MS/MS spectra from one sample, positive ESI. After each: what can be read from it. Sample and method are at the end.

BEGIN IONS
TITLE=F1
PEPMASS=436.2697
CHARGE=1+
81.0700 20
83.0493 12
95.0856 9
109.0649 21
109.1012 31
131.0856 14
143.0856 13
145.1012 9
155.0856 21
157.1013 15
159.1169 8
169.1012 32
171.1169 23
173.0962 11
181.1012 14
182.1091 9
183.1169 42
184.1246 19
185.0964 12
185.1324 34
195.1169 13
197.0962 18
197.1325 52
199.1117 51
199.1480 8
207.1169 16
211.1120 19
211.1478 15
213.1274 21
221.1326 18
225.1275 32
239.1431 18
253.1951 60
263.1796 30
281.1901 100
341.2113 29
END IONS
Ion C24H38NO6+, likely [M+NH4]+ of C24H34O6; structure open. Confidence 1.00. Retention time: 9.6 min.

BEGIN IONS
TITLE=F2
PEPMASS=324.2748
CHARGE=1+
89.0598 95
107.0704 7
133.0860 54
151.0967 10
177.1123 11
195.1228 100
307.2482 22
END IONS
Precursor loses NH3 to 307.2482. Likely CCCCCCCCOCCOCCOCCOCCO (C16H34O5, [M+NH4]+). Class: Organooxygen compounds. Confidence 0.72. Retention time: 9.6 min.
Structure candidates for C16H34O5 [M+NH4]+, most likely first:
CCCCCCCCOCCOCCOCCOCCO (0.72)
other (0.28)

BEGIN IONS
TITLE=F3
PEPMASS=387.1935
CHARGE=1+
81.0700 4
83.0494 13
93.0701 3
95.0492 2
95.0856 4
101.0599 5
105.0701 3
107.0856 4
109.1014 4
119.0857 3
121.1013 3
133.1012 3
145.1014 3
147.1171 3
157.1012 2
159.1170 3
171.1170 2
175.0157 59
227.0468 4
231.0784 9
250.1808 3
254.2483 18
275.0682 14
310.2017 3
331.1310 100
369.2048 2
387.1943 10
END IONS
Precursor loses C4H8 to 331.1310. Ion C21H27N2O5+, likely [M+H]+ of C21H26N2O5; structure open. Retention time: 9.7 min.

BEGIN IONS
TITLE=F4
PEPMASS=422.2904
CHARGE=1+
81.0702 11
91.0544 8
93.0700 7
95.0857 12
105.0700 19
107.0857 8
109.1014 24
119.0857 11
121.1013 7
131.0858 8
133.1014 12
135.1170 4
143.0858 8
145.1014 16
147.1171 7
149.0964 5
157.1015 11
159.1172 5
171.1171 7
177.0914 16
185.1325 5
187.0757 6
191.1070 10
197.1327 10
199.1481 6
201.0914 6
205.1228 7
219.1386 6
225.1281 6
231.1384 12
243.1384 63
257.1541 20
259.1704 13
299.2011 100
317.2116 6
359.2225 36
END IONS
By mass alone: 157.1015 C12H13+, 109.1014 C8H13+, 105.0700 C8H9+, 95.0857 C7H11+, 81.0702 C6H9+. Formula candidates: C24H40NO5+ 0.33. Retention time: 9.6 min.

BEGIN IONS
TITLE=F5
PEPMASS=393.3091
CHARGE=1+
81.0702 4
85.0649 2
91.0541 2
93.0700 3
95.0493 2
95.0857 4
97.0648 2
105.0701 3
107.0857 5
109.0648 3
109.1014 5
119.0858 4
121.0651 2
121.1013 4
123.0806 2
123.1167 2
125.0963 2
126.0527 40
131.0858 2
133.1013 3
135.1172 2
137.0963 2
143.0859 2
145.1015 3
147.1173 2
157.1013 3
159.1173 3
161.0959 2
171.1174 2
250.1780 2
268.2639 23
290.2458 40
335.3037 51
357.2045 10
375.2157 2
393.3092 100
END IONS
[M+Na]+ of C21H42N2O3; a weak lead is Myristamidopropyl betaine, CCCCCCCCCCCCCC(=O)NCCC[N+](C)(C)CC(=O)[O-] or something close to it. Class: Carboxylic acids and derivatives. Confidence 0.66. Retention time: 9.7 min.
Structure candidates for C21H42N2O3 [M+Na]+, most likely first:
Myristamidopropyl betaine, CCCCCCCCCCCCCC(=O)NCCC[N+](C)(C)CC(=O)[O-] (0.66)
other (0.34)

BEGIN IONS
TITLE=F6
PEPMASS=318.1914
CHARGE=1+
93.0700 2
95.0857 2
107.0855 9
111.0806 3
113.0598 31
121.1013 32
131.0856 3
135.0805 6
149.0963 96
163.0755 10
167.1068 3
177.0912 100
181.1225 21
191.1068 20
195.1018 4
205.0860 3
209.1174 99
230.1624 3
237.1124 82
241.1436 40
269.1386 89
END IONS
Ion C15H28NO6+, likely [M+NH4]+ of C15H24O6; structure open. Confidence 1.00. Retention time: 9.6 min.

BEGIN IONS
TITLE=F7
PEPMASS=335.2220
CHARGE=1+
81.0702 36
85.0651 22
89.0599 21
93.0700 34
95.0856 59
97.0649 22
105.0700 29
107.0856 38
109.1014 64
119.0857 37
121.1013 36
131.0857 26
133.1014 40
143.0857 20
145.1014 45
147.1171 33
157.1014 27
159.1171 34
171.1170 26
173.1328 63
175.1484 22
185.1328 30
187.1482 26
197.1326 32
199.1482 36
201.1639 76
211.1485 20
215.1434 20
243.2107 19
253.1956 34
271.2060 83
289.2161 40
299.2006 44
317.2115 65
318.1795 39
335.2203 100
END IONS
Precursor loses H2O to 317.2115, 2 H2O to 299.2006, CH2O2 to 289.2161, CH2O2 + H2O to 271.2060. Ion C20H31O4+, likely [M+H]+ of C20H30O4; structure open. This scan alone may not settle the call. Confidence 0.85. Retention time: 9.6 min.
Structure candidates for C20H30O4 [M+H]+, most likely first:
9,13-Epidioxy-8(14)-abieten-18-oic acid, CC(C)C12C=C3CCC4C(C)(C(=O)O)CCCC4(C)C3(CC1)OO2 (0.06)
trochelioid B, CC1=CCCC(C)(O)C(O)CCC(C)=CC2OC(=O)C(C)=C2CC1 (0.05)
CC1(C(=O)O)CCCC2(C)C3=CCC4CC3(CCC12)CC4(O)CO (0.05)
CC(C)C1(O)C=C2C(=O)CC3C(C)(C(=O)O)CCCC3(C)C2CC1 (0.04)
Stachatranone C, CC1=CC(O)C(O)C(C)=CCC2(C)OC(=O)C=C(C(C)C)C2CC1 (0.04)
other (0.76)

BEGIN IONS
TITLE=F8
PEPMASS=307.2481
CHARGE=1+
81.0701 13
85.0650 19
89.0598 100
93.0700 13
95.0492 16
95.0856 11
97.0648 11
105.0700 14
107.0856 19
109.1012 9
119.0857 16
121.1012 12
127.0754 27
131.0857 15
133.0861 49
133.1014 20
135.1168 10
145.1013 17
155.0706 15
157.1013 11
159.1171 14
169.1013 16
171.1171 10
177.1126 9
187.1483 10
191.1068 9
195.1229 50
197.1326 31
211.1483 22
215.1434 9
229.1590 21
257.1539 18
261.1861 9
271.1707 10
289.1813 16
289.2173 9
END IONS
Best ion formula, uncertain: C16H35O5+. Confidence 0.69. Retention time: 9.7 min.
Structure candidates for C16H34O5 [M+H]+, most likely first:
CCCCCCCCOCCOCCOCCOCCO (0.46)
other (0.54)

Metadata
Source given for the study: environmental samples
MS platform: Q Exactive
Study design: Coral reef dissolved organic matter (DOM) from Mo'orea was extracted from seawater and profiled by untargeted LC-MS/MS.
Material: seawater DOM (PPL extract)
Method: Q Exactive LC-MS/MS, PPL extract
Setting: coral reef, Mo'orea
Title: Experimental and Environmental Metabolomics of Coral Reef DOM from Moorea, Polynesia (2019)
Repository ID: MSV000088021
